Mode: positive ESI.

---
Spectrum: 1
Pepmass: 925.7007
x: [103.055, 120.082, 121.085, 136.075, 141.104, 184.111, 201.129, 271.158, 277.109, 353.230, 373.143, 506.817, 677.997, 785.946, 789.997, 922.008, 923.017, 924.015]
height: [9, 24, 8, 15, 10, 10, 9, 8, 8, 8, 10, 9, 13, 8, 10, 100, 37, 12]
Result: Fragments with one fitting formula: 141.104 C7H13N2O+, 103.055 C8H7+. Elutes at 4.5 min.

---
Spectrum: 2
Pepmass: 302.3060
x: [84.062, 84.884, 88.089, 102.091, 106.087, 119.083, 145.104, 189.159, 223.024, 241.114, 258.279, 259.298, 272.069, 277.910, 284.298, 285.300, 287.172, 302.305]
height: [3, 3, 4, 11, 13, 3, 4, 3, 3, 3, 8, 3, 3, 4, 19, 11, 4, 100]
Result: Ion formula C18H40NO2+; adduct and structure open. Elutes at 5.9 min.

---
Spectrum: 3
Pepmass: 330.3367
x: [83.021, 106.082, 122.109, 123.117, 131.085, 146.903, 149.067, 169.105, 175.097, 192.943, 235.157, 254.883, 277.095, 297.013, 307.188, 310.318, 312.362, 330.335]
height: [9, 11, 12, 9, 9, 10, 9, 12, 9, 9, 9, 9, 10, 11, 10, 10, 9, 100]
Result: Best ion formula, uncertain: C20H44NO2+. Elutes at 6.5 min.

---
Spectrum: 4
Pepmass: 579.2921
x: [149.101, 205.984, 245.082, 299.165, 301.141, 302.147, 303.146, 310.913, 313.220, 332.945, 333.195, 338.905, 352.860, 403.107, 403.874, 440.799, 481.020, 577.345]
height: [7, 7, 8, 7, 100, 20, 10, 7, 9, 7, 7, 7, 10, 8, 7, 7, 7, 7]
label: [null, null, "C14H13O4+", null, null, null, null, null, null, null, "C16H29O7+", null, null, null, null, null, null, null]
Result: Tentatively Butyl isobutyl phthalate, CCCCOC(=O)c1ccccc1C(=O)OCC(C)C or a related isomer (C16H22O4, [2M+Na]+). Likely class: Benzene and substituted derivatives. This ion alone may not settle the call. Elutes at 7.1 min.

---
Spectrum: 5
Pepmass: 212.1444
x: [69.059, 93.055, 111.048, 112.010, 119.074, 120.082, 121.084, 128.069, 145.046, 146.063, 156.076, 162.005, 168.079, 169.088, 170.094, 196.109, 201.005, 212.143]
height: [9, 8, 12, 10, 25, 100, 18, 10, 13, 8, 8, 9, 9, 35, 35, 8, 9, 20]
label: [null, null, null, null, null, "C8H10N+ loss of C7H8", null, null, null, null, null, null, null, null, null, null, null, "C15H18N+ (precursor)"]
Result: Likely formula C15H17N ([M+H]+, ion C15H18N+). Elutes at 7.2 min.

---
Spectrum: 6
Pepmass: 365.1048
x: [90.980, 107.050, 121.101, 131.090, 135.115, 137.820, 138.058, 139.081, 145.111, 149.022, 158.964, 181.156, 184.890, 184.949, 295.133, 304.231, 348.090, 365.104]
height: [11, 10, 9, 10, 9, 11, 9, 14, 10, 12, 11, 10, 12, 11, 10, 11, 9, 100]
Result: Best ion formula, uncertain: C12H22NaO11+. A better scan would help confirm this. Elutes at 8.9 min.

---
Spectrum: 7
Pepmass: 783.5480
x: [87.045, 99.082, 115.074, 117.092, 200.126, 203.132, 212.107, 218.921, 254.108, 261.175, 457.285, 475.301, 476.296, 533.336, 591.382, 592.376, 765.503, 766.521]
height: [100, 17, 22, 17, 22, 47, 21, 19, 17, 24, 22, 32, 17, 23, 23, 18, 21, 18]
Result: Precursor loses NH3 to 766.521. Fragments with one fitting formula: 99.082 C6H11O+, 87.045 C4H7O2+. Elutes at 9.9 min.

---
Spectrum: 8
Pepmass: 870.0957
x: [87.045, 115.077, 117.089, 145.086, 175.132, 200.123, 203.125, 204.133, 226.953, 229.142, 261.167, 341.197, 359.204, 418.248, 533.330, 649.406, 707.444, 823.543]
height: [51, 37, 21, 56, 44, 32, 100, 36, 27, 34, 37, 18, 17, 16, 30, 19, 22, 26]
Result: Fragments with one fitting formula: 115.077 C6H11O2+, 87.045 C4H7O2+. Elutes at 10.4 min.

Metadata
Instrument: maXis
Run details: method: RPLC positive mode, maXis impact HD; run type: blank
Dataset: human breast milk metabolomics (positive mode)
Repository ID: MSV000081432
